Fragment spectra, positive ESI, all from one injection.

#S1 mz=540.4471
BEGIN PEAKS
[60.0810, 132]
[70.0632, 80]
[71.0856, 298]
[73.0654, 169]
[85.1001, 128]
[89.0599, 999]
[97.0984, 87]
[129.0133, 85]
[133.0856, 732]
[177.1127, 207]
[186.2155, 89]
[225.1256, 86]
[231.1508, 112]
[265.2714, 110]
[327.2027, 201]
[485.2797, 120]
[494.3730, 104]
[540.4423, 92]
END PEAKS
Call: Ion C28H62NO8+, likely [M+NH4]+ of C28H58O8; structure open. Retention 1003 s.
Possible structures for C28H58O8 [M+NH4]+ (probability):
- 38% CCCCCCCCCCCCCCOCCOCCOCCOCCOCCOCCOCCO
- 10% CCCCCCCOCCOCCOCCOCCOCCOCCOCCOCCCCCCC
- 3% CCCCCCCCOCCOCCOCCOCCOCCOCCOCCOCCCCCC
- 49% none of these
Peaks:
- m/z 540.4423 precursor
- m/z 327.2027 C14H31O8+
- m/z 85.1001 C6H13+
- m/z 73.0654 C4H9O+
- m/z 71.0856 C5H11+

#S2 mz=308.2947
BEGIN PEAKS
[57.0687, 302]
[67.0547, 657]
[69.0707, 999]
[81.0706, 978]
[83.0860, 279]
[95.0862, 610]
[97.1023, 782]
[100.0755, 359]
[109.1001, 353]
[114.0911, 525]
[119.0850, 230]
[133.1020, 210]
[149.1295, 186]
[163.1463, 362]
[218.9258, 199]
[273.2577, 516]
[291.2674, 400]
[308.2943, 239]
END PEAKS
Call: Tentatively the lipid FA 20:2 amide (C20H37NO, [M+H]+). Retention 1002 s.
Peaks:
- m/z 308.2943 precursor
- m/z 291.2674 C20H35O+
- m/z 273.2577 C20H33+
- m/z 163.1463 C12H19+
- m/z 133.1020 C10H13+
- m/z 119.0850 C9H11+
- m/z 114.0911 C6H12NO+
- m/z 109.1001 C8H13+
- m/z 100.0755 C5H10NO+
- m/z 97.1023 C7H13+
- m/z 95.0862 C7H11+
- m/z 83.0860 C6H11+
- m/z 81.0706 C6H9+
- m/z 69.0707 C5H9+
- m/z 67.0547 C5H7+
- m/z 57.0687 C4H9+

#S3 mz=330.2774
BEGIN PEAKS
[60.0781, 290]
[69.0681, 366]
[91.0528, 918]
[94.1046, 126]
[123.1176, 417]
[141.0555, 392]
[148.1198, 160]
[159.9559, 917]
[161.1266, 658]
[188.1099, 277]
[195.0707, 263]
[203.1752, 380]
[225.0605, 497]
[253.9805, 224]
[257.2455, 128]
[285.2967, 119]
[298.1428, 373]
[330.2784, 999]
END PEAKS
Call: Ion formula probably C20H37NNaO+. This ion alone may not settle the call. Much of the strong signal is not assigned to this ion. Retention 1002 s.

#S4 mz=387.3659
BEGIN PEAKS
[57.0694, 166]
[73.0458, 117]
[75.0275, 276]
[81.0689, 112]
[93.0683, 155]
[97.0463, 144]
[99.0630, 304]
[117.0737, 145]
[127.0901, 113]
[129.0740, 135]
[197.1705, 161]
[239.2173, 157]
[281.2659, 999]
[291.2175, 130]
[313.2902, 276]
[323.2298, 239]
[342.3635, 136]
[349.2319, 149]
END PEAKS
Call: Unknown. Retention 998 s.

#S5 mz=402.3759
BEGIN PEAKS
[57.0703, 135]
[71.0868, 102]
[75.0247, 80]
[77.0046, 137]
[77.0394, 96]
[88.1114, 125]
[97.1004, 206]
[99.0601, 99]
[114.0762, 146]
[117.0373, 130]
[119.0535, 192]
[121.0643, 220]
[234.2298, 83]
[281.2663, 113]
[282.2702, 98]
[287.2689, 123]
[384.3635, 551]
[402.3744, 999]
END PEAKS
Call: Neutral losses: H2O to 384.3635. Ranked ion formulas (unconfirmed): C27H48NO+ (score 0.62, explains 42%). If right, neutral C27H47NO, [M+H]+. Assuming C27H48NO+: fragments: 384.3635 C27H46N+, 121.0643 C8H9O+, 97.1004 C7H13+, 88.1114 C5H14N+, 77.0394 C6H5+, 71.0868 C5H11+, 57.0703 C4H9+. Retention 999 s.

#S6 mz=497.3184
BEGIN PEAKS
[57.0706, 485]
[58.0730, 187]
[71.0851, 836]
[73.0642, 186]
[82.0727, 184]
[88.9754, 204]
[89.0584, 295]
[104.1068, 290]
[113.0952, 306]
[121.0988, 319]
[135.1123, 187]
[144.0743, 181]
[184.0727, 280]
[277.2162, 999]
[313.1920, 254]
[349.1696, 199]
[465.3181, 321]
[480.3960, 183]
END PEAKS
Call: No annotation. Retention 1002 s.

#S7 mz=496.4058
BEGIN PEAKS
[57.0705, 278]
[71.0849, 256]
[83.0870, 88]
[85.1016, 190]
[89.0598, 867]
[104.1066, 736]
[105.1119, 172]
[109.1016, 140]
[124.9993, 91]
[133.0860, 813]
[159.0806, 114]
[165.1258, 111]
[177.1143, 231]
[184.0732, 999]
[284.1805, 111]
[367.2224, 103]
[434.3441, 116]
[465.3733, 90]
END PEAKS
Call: Unknown. Retention 1000 s.

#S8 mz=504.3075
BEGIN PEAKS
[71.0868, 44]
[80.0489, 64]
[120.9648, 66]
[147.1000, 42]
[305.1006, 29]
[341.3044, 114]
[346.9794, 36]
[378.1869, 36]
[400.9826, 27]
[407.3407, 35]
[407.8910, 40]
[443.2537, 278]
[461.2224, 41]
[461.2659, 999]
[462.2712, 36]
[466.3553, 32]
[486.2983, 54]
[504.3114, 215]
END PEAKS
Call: Ranked ion formulas (unconfirmed): C27H42N3O6+ (score 0.13, explains 73%). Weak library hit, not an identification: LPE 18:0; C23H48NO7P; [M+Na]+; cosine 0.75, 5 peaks. Retention 1003 s.

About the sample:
Sample origin: Mus musculus
Instrument: 6545 Q-TOF LC/MS
Study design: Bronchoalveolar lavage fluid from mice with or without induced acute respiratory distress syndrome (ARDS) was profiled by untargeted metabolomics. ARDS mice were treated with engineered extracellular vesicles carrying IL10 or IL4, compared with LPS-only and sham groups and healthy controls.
Run details: latitude and longitude as deposited: 40.00 N, 83.02 W; material: bronchoalveolar lavage fluid; extract: chloroform-methanol-water (1:3:1); health: ARDS model; treatment: sham (no EV treatment)
Data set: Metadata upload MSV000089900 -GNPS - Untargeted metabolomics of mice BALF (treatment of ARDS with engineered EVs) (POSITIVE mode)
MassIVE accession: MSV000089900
